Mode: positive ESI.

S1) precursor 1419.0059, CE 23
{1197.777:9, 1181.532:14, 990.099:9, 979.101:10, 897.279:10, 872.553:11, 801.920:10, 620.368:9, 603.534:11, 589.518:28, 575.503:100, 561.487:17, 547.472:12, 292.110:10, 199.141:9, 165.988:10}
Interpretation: Best ion formula, uncertain: C77H146NO17P2+. Some main peaks are unassigned, so the spectrum may be mixed. Observed at 616 s.

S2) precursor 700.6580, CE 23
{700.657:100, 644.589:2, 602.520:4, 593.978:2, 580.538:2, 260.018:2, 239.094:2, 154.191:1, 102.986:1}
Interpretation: Ion formula C44H87NNaO3+; adduct and structure open. This ion alone may not settle the call. The spectrum may be mixed. Observed at 587 s.

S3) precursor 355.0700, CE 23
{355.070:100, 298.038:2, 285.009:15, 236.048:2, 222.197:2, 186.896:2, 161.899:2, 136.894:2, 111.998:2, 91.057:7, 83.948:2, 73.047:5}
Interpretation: Reads as siloxane background ion. Estimated probability 0.95. Observed at 599 s.

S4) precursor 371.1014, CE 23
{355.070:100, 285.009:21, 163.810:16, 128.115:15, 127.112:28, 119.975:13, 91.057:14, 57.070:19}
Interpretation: Not annotated. Observed at 607 s.

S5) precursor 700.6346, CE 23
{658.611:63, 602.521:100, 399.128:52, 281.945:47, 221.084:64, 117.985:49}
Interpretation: Best ion formula, uncertain: C42H84NO6+. The selected precursor is its M+2 isotope peak. Observed at 618 s.

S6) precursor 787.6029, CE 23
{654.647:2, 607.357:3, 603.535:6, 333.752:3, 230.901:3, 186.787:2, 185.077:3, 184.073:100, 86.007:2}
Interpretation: Ion formula C44H85NO8P+; adduct and structure open. Likely class: Glycerophospholipids. The selected precursor is its M+1 isotope peak. Estimated probability 0.97. Observed at 586 s.

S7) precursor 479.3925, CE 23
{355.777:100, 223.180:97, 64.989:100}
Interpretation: Best ion formula, uncertain: C29H52NO4+. The selected precursor is its M+1 isotope peak. The spectrum may be mixed. Observed at 599 s.

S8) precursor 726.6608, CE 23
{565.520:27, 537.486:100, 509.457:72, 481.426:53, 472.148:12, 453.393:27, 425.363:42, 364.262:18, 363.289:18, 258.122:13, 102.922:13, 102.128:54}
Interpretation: Ion formula C44H88NO6+; adduct and structure open. Likely class: Glycerolipids. Estimated probability 0.99. Observed at 617 s.
Fragment ions: 363.289: C23H39O3+; 364.262: C22H36O4+•; 425.363: C26H49O4+; 453.393: C28H53O4+; 481.426: C30H57O4+; 509.457: C32H61O4+; 565.520: C36H69O4+

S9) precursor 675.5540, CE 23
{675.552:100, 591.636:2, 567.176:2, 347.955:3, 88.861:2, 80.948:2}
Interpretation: Ion formula C40H76NaO6+; adduct and structure open. This ion alone may not settle the call. Observed at 605 s.

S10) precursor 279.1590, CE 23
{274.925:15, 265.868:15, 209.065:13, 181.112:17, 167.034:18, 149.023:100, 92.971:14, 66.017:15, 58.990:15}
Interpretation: C16H23O4+; most likely C16H22O4 as [M+H]+. No structure assigned. Likely class: Benzene and substituted derivatives. Estimated probability 0.78. Observed at 606 s.
Structure candidates for C16H22O4 [M+H]+, most likely first: 21% Diisobutyl phthalate, CC(C)COC(=O)c1ccccc1C(=O)OCC(C)C; 4% Dibutyl phthalate, CCCCOC(=O)c1ccccc1C(=O)OCCCC; 4% Octyl hydrogen phthalate, CCCCCCCCOC(=O)c1ccccc1C(=O)O; 71% something else
Fragment ions: 149.023: C8H5O3+; 167.034: C8H7O4+

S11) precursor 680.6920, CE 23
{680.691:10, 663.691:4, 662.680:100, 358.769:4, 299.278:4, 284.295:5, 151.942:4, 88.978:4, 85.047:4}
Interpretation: Tentatively the lipid Cer 44:0;O2 (C44H89NO3, [M+H]+). Estimated probability 0.62. Observed at 598 s.
Fragment ions: 284.295: C18H38NO+; 662.680: C44H88NO2+; 680.691: C44H90NO3+ precursor

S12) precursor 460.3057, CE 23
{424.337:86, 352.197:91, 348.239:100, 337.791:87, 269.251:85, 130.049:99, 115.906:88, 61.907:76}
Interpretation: Best ion formula, uncertain: C27H42NO5+. This ion alone may not settle the call. Some main peaks are unassigned, so the spectrum may be mixed. Observed at 604 s.

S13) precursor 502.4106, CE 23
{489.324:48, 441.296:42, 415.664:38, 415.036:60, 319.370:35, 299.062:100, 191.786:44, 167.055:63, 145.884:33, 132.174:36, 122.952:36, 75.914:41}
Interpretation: Reads as siloxane background ion. A better scan would help confirm this. Estimated probability 0.93. The spectrum may be mixed. Observed at 622 s.

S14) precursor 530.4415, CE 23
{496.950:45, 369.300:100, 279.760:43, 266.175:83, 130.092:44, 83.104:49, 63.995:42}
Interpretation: Best ion formula, uncertain: C30H60NO6+. A better scan would help confirm this. Estimated probability 0.82. Observed at 594 s.
Fragment ions: 63.995: C4O+•; 266.175: C15H24NO3+; 369.300: C22H41O4+

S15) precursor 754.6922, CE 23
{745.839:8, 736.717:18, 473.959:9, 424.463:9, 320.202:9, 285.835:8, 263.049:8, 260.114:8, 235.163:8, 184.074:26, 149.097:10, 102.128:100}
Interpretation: Best ion formula, uncertain: C46H92NO6+. Estimated probability 0.83. Observed at 595 s.
Fragment ions: 102.128: C6H16N+; 184.074: C9H12O4+•

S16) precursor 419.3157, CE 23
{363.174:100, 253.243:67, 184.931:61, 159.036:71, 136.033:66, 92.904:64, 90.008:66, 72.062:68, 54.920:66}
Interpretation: Best ion formula, uncertain: C26H43O4+. A better scan would help confirm this. Some main peaks are unassigned, so the spectrum may be mixed. Observed at 587 s.

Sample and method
Source: Homo sapiens
MS platform: Thermo Orbitrap Exploris 240
This injection: treatment: mock infection; material: cultured fibroblast cells; time: 24 hours post infection; strain: HFF-hTERT fibroblasts; infection status: Uninfected; chromatography: Reversed phase; Phenomenex Kinetex C18 (100 x 2.1mm,2.6um)
Title: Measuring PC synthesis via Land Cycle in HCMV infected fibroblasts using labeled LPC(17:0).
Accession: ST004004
